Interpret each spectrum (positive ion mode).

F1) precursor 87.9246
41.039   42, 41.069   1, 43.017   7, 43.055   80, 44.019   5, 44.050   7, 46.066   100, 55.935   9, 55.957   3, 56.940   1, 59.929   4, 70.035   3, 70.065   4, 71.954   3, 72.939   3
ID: Unknown.

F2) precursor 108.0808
41.038   3 C3H5+ loss of C4H5N, 42.033   3 C2H4N+ loss of C5H6, 53.036   11, 65.038   42 C5H5+ loss of C2H5N, 67.055   12 C5H7+ loss of C2H3N, 79.053   3 C6H7+ loss of CH3N, 80.049   11 C5H6N+ loss of C2H4, 81.055   7, 81.084   1, 92.047   1, 108.081   100 C7H10N+ precursor
ID: Tentatively 2,6-Dimethylpyridine, Cc1cccc(C)n1 (C7H9N, [M+H]+). (p = 0.57).
Possible structures for C7H9N [M+H]+ (probability): 2,6-Dimethylpyridine, Cc1cccc(C)n1, p=57% | 2,4-Lutidine, Cc1ccnc(C)c1, p=16% | 2,5-dimethylpyridine, Cc1ccc(C)nc1, p=3% | none of these, p=24%

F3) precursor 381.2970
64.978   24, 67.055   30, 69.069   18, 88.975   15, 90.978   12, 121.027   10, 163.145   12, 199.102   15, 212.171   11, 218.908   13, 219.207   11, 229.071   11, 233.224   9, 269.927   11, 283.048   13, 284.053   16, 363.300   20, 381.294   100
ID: Fragments with one fitting formula: 69.069 C5H9+, 67.055 C5H7+.

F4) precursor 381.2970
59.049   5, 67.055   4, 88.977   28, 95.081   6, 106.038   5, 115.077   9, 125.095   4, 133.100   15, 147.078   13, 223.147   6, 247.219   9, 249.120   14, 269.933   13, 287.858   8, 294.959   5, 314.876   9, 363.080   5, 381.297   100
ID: Fragments with one fitting formula: 67.055 C5H7+, 59.049 C3H7O+.

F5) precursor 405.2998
43.055   14 C3H7+, 55.054   4 C4H7+, 57.070   65 C4H9+, 64.978   4, 67.052   6, 71.086   100 C5H11+, 85.101   28 C6H13+, 88.979   3, 97.101   4 C7H13+, 121.027   5, 137.132   6 C10H17+, 149.023   43 C8H5O3+, 184.071   4, 195.134   4, 205.192   5, 317.275   3, 347.025   3, 372.808   3
ID: C25H41O4+; most likely C25H40O4 as [M+H]+. No structure assigned. (p = 0.92).
Possible structures for C25H40O4 [M+H]+ (probability): 1-O-heptyl 2-O-(8-methylnonyl) benzene-1,2-dicarboxylate, CCCCCCCOC(=O)c1ccccc1C(=O)OCCCCCCCC(C)C, p=20% | CC(C)CCCCCCCOC(=O)c1ccccc1C(=O)OCCCCC(C)C (in silico), p=10% | CC(C)CCCCCCOC(=O)c1ccccc1C(=O)OCCCCCC(C)C, p=5% | CCCCCCCCCCOC(=O)c1ccccc1C(=O)OC(C(C)C)C(C)C, p=4% | none of these, p=61%

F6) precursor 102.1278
42.034   11, 43.055   5 C3H7+ loss of C3H9N, 44.050   16 C2H6N+ loss of C4H10, 46.029   10, 46.065   73 C2H8N+ loss of C4H8, 57.070   14 C4H9+ loss of C2H7N, 58.029   6, 58.065   97 C3H8N+ loss of C3H8, 59.029   6, 69.958   6, 72.937   10, 73.083   13, 73.935   12, 74.060   9, 74.097   82 C4H12N+ loss of C2H4, 74.934   4, 85.940   4, 102.128   100 C6H16N+ precursor
ID: [M+H]+ of C6H15N, probably Triethylamine, CCN(CC)CC. Class: Organonitrogen compounds. (p = 0.78).
Possible structures for C6H15N [M+H]+ (probability): Triethylamine, CCN(CC)CC, p=78% | none of these, p=22%

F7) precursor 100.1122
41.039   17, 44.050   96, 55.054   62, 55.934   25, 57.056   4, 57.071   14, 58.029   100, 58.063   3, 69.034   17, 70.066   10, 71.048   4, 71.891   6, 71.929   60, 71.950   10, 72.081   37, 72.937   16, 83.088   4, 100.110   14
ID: Tentative composition C6H14N+. This spectrum alone may not be enough to confirm it.

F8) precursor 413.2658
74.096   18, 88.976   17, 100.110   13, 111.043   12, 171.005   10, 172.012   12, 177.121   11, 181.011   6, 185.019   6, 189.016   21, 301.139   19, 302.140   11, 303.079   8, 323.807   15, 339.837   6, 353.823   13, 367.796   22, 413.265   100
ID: Tentative composition C24H38NaO4+.

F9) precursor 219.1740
43.054   16 C3H7+ loss of C12H16O, 45.033   11 C2H5O+ loss of C13H18, 57.071   99 C4H9+ loss of C11H14O, 77.040   10, 81.069   9 C6H9+ loss of C9H14O, 95.086   15, 119.086   9, 123.117   14 C9H15+ loss of C6H8O, 128.873   11, 129.021   35, 129.069   16, 135.081   9 C9H11O+ loss of C6H12, 135.114   20, 146.109   22 C11H14+•, 148.124   10, 163.110   25, 203.146   37, 219.173   100 C15H23O+ precursor
ID: C15H23O+; most likely C15H22O as [M+H]+. No structure assigned. (p = 0.81).

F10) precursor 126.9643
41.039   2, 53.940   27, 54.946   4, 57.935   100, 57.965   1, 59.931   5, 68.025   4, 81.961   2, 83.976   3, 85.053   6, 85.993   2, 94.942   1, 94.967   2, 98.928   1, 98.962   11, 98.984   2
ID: Reads as inorganic or metal-containing ion. (p = 0.80).

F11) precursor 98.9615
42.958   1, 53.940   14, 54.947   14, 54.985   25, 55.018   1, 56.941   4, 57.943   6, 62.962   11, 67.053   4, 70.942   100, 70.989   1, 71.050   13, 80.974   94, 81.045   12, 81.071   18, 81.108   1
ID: Reads as inorganic or metal-containing ion. (p = 0.80).

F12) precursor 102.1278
41.039   7 C3H5+ loss of C3H11N, 44.050   7 C2H6N+ loss of C4H10, 46.029   8, 46.065   60 C2H8N+ loss of C4H8, 55.934   7, 56.935   9, 57.069   5 C4H9+ loss of C2H7N, 57.935   6, 58.065   100 C3H8N+ loss of C3H8, 71.952   5, 72.080   3, 72.939   2, 73.934   6, 74.060   8, 74.096   48 C4H12N+ loss of C2H4, 102.128   84 C6H16N+ precursor
ID: [M+H]+ of C6H15N, probably Triethylamine, CCN(CC)CC. Class: Organonitrogen compounds. (p = 0.80).
Possible structures for C6H15N [M+H]+ (probability): Triethylamine, CCN(CC)CC, p=80% | none of these, p=20%

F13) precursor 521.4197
81.069   10 C6H9+, 97.101   30 C7H13+, 99.044   21 C5H7O2+, 104.106   16, 111.043   9, 111.117   21 C8H15+, 125.130   10, 151.145   10, 161.134   9, 193.160   15, 379.286   12, 405.367   17, 419.309   10, 467.391   35, 468.392   11, 485.398   27 C32H53O3+ loss of 2 H2O, 503.408   100 C32H55O4+ loss of H2O, 521.417   25 C32H57O5+ precursor
ID: Tentative composition C32H57O5+. (p = 0.84).

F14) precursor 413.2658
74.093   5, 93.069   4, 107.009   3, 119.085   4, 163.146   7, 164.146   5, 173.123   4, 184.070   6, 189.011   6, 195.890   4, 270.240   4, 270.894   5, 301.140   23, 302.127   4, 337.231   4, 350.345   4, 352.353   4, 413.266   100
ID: C24H38NaO4+; most likely C24H38O4 as [M+Na]+. No structure assigned.

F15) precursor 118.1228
44.050   94 C2H6N+ loss of C4H10O, 45.034   40 C2H5O+ loss of C4H11N, 46.066   5 C2H8N+ loss of C4H8O, 46.988   5, 53.938   2, 58.065   77 C3H8N+ loss of C3H8O, 59.073   100, 59.931   2, 61.938   3, 71.929   4, 72.081   69 C4H10N+ loss of C2H6O, 72.937   5, 74.097   30 C4H12N+ loss of C2H4O, 76.933   5, 85.937   2, 91.055   2, 100.112   55 C6H14N+ loss of H2O, 118.122   27 C6H16NO+ precursor
ID: [M+H]+ of C6H15NO, probably N,N-Diethylethanolamine, CCN(CC)CCO. (p = 0.80).
Possible structures for C6H15NO [M+H]+ (probability): N,N-Diethylethanolamine, CCN(CC)CCO, p=80% | none of these, p=20%

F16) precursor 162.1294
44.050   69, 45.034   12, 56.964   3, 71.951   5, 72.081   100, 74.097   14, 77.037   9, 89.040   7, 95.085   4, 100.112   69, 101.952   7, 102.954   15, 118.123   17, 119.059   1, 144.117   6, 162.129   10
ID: Fragments with one fitting formula: 100.112 C6H14N+, 72.081 C4H10N+, 44.050 C2H6N+.

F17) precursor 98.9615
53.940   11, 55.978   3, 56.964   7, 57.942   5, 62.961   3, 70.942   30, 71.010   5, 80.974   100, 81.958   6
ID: Reads as inorganic or metal-containing ion. (p = 0.80).

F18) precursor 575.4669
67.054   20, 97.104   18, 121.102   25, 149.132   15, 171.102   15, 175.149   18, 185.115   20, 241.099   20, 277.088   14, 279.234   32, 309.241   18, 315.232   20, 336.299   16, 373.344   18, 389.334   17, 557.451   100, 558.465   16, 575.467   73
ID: Fragments with one fitting formula: 149.132 C11H17+, 67.054 C5H7+.

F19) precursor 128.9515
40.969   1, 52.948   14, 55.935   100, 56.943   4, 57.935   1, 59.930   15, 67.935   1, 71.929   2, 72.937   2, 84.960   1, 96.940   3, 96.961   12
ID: Reads as inorganic or metal-containing ion. (p = 0.80).

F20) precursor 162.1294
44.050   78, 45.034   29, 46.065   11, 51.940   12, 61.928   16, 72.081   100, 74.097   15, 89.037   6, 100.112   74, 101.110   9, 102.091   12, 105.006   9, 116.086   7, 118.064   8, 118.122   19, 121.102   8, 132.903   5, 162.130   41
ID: Fragments with one fitting formula: 121.102 C9H13+, 100.112 C6H14N+, 74.097 C4H12N+, 72.081 C4H10N+, 46.065 C2H8N+, 44.050 C2H6N+.

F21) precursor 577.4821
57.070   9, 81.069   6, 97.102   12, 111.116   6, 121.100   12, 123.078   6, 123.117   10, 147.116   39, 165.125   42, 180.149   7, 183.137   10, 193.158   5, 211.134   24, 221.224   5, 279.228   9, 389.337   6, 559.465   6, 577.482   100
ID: Fragments with one fitting formula: 147.116 C11H15+, 123.117 C9H15+, 111.116 C8H15+, 97.102 C7H13+, 81.069 C6H9+, 57.070 C4H9+.

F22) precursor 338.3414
57.070   100 C4H9+, 69.070   73 C5H9+, 71.085   50 C5H11+, 81.070   50 C6H9+, 83.086   87 C6H11+, 85.102   36 C6H13+, 95.085   43 C7H11+, 97.101   91 C7H13+, 100.076   41 C5H10NO+, 109.101   31 C8H13+, 111.080   24 C7H11O+, 111.116   28 C8H15+, 114.091   22 C6H12NO+, 121.101   30 C9H13+, 123.115   26, 135.116   41 C10H15+, 149.132   30 C11H17+ loss of C11H27NO, 338.341   28 C22H44NO+ precursor
ID: C22H44NO+; most likely C22H43NO as [M+H]+. No structure assigned. Class: Fatty Acyls. (p = 0.92).

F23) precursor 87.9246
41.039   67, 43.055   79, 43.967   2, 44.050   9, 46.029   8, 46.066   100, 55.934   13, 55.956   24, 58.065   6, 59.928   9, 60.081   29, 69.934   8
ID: Unassigned.

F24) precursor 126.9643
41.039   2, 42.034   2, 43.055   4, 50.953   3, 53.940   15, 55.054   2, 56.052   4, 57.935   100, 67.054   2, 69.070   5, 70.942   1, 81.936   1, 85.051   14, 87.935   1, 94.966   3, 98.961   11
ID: Reads as inorganic or metal-containing ion. (p = 0.80).

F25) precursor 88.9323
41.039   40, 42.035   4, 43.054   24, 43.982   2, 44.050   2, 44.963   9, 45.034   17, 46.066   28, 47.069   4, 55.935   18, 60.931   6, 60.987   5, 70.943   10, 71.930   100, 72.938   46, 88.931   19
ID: Reads as iron adduct ion (FeHO2+). (p = 0.97).

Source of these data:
Sample origin: Homo sapiens
Instrument: 6545 Q-TOF LC/MS
Dataset: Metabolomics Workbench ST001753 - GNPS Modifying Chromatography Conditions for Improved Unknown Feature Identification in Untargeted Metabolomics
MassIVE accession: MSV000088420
